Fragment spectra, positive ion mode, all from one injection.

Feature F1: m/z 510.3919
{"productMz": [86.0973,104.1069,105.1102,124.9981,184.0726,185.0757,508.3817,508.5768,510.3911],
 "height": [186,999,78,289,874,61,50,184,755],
 "assignment": ["C5H12N+","C5H14NO+","","","","","","","precursor"]}
Likely formula C26H56NO6P ([M+H]+, ion C26H57NO6P+). A better scan would help confirm this. (p = 0.92). Observed at 7.2 min.

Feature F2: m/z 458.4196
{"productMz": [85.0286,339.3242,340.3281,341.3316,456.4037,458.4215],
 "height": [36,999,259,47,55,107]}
Formula candidates: C27H56NO4+ (61% of fragment height). Observed at 8.1 min.

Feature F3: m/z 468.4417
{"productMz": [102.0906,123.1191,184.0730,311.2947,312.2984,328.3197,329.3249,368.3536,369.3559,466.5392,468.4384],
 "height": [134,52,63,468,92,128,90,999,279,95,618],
 "assignment": ["C5H12NO+","","","C20H39O2+","","C20H42NO2+","","C23H46NO2+","","","precursor"]}
[M+H]+ of C29H57NO3; a weak lead is CCCCCCCCCCCCCCCCCC(=O)OCCN1C(C)(C)CC(O)CC1(C)C or something close to it. Likely class: Fatty Acyls. (p = 0.62). Observed at 7.8 min.
Candidates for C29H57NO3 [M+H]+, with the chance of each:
  0.62 CCCCCCCCCCCCCCCCCC(=O)OCCN1C(C)(C)CC(O)CC1(C)C
  0.38 other

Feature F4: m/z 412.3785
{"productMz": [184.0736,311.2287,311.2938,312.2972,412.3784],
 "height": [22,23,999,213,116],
 "assignment": ["","","C20H39O2+","","precursor"]}
Tentative composition C25H50NO3+. (p = 0.74). Observed at 7.8 min.
Candidates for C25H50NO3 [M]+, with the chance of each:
  0.24 2-(4-methylmorpholin-4-ium-4-yl)ethyl octadecanoate, CCCCCCCCCCCCCCCCCC(=O)OCC[N+]1(C)CCOCC1
  0.76 other

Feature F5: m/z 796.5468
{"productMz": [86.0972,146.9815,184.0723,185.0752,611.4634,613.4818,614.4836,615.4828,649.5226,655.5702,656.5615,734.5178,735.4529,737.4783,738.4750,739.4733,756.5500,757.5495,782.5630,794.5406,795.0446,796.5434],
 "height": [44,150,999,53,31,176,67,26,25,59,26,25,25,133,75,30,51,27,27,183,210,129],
 "assignment": ["C5H12N+","C2H5NaO4P+","","","","","","","","","","","","","","","","","","","","precursor"]}
Tentative composition C42H80NNaO9P+. (p = 0.64). Observed at 9.0 min.

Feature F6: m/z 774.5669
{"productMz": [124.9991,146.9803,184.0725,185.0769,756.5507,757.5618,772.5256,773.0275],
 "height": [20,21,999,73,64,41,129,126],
 "assignment": ["","","","","C42H79NO8P+ (H2O lost)","","",""]}
Tentatively the lipid PC 34:2;O (C42H80NO9P, [M+H]+). (p = 0.54). Observed at 9.0 min.

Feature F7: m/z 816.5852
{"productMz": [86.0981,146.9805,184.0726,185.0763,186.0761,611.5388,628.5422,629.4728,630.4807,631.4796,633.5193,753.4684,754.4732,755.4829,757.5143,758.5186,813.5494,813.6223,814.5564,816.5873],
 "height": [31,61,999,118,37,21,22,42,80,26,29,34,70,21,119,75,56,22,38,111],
 "assignment": ["","","","","","","","","C33H70NNaO6P+","","","","","","C43H75NaO7P+ (C3H9N lost)","","","","","precursor"]}
Tentative composition C46H84NNaO7P+. Likely class: Glycerophospholipids. (p = 0.85). Observed at 8.5 min.

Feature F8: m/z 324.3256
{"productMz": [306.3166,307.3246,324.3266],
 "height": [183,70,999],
 "assignment": ["C21H40N+ (H2O lost)","","precursor"]}
Likely formula C21H41NO ([M+H]+, ion C21H42NO+). (p = 0.76). Observed at 9.0 min.

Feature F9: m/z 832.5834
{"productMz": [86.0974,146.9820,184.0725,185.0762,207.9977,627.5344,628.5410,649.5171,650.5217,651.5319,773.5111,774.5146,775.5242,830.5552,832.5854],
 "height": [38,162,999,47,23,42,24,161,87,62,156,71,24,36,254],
 "assignment": ["","C2H5NaO4P+","","","","","","","C37H74NNaO4P+","","C43H75NaO8P+ (C3H9N lost)","","","","precursor"]}
Tentative composition C46H84NNaO8P+. (p = 0.61). Observed at 8.4 min.

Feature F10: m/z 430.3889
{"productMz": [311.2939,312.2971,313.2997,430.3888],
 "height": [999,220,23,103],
 "assignment": ["C20H39O2+","","","precursor"]}
[M]+ of C25H52NO4; a weak lead is bis(2-hydroxyethyl)-methyl-(2-octadecanoyloxyethyl)azanium, CCCCCCCCCCCCCCCCCC(=O)OCC[N+](C)(CCO)CCO or something close to it. (p = 0.62). Observed at 7.4 min.
Candidates, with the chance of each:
  0.62 bis(2-hydroxyethyl)-methyl-(2-octadecanoyloxyethyl)azanium, CCCCCCCCCCCCCCCCCC(=O)OCC[N+](C)(CCO)CCO as [M]+
  0.04 2-(2-prop-2-enoxyethoxy)ethyl octadecanoate, C=CCOCCOCCOC(=O)CCCCCCCCCCCCCCCCC as [M+NH4]+
  0.03 2-[2-[2-(methylamino)ethoxy]ethoxy]ethyl octadecanoate, CCCCCCCCCCCCCCCCCC(=O)OCCOCCOCCNC as [M+H]+
  0.31 other

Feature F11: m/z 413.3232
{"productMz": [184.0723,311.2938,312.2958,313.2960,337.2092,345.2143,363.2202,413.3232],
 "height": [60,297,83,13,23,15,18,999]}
Not annotated. Observed at 8.0 min.

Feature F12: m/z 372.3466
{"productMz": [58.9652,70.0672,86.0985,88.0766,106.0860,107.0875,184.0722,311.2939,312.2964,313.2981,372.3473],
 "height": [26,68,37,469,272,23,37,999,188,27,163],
 "assignment": ["","","","","C4H12NO2+","","","C20H39O2+ (C2H7NO lost)","","","precursor"]}
Likely formula C22H45NO3 ([M+H]+, ion C22H46NO3+). Likely class: Fatty Acyls. A better scan would help confirm this. (p = 0.87). Observed at 7.3 min.
Candidates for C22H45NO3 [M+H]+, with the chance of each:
  0.23 N,N-bis(2-hydroxyethyl)octadecanamide, CCCCCCCCCCCCCCCCCC(=O)N(CCO)CCO
  0.19 2-(2-hydroxyethylamino)ethyl octadecanoate, CCCCCCCCCCCCCCCCCC(=O)OCCNCCO
  0.58 other

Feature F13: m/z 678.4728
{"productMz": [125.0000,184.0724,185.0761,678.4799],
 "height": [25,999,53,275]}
Likely the lipid PC 27:1;O (C35H68NO9P, [M+H]+). (p = 0.71). Observed at 7.8 min.

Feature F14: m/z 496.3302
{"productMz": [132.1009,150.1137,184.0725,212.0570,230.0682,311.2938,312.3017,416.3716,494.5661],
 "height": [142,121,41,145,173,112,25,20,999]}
Tentative composition C24H50NO7S+. Another ion of the same compound would help confirm this. Observed at 7.6 min.

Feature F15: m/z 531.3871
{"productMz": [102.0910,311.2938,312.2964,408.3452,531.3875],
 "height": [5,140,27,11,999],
 "assignment": ["","C20H39O2+","","","precursor"]}
Likely formula C27H56O8 ([M+Na]+, ion C27H56NaO8+). Likely class: Organooxygen compounds. Another ion of the same compound would help confirm this. (p = 0.71). Observed at 7.6 min.

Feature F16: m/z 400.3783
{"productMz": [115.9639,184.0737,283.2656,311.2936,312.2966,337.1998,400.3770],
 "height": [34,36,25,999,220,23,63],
 "assignment": ["","","","C20H39O2+ (C4H11NO lost)","","","precursor"]}
Tentative composition C24H50NO3+. A better scan would help confirm this. (p = 0.84). Observed at 7.6 min.
Candidates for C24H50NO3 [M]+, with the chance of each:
  0.33 2-hydroxyethyl-dimethyl-(2-octadecanoyloxyethyl)azanium, CCCCCCCCCCCCCCCCCC(=O)OCC[N+](C)(C)CCO
  0.67 other

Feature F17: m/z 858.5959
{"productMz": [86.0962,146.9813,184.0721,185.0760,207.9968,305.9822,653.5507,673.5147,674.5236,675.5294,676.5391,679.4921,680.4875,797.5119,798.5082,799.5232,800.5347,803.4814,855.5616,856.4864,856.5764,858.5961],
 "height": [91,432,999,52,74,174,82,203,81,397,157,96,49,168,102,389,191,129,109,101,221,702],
 "assignment": ["C5H12N+","C2H5NaO4P+","","","","","","","","","","","","","","C45H77NaO8P+ (C3H9N lost)","C45H78NaO8P+•","","","","","precursor"]}
Tentative composition C48H86NNaO8P+. (p = 0.55). Observed at 9.0 min.

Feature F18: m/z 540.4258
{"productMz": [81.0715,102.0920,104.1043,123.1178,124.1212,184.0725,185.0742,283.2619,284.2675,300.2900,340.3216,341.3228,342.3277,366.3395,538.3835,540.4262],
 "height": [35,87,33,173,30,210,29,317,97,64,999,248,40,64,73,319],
 "assignment": ["","C5H12NO+","","","","","","C18H35O2+","","C18H38NO2+","C21H42NO2+","","","","","precursor"]}
Likely formula C31H57NO6 ([M+H]+, ion C31H58NO6+). Likely class: Fatty Acyls. A better scan would help confirm this. (p = 0.76). Observed at 7.3 min.
Candidates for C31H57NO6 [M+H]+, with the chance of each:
  0.18 CCCCCCCCCCCCCCCC(=O)OCCN1C(C)(C)CC(OC(=O)CCC(=O)O)CC1(C)C (in silico)
  0.82 other

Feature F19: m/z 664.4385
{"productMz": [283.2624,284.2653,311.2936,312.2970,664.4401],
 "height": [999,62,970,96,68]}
Formula candidates: C35H63NNaO9+ (75% of fragment height). Observed at 9.0 min.

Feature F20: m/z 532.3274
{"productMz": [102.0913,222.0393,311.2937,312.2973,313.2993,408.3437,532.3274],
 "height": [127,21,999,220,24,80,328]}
Formula candidates: C31H50NO2S2+ (69% of fragment height). Low-mass fragments fit 102.0913 C5H12NO+. Observed at 7.5 min.

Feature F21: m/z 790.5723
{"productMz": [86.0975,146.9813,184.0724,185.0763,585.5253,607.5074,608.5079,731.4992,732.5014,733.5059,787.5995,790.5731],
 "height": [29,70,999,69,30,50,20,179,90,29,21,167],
 "assignment": ["","C2H5NaO4P+","","","","","","C41H73NaO7P+ (C3H9N lost)","","","","precursor"]}
Tentative composition C44H82NNaO7P+. Likely class: Glycerophospholipids. (p = 0.74). Observed at 8.3 min.

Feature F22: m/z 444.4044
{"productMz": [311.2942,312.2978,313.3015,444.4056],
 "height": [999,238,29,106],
 "assignment": ["C20H39O2+","","","precursor"]}
Tentative composition C26H54NO4+. (p = 0.68). Observed at 7.9 min.
Candidates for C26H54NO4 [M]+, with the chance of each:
  0.11 CCCCCCCCCCCCCCCCCC(=O)OCC[N+](C)(C)CCOCCO (in silico)
  0.89 other

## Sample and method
Organism or sample type: Mus musculus
Instrument: impact
Preparation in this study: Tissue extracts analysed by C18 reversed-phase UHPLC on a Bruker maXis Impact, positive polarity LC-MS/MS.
Treatment: Candida colonization
Method: C18 RP-UHPLC positive maXis Impact
Material: cervix
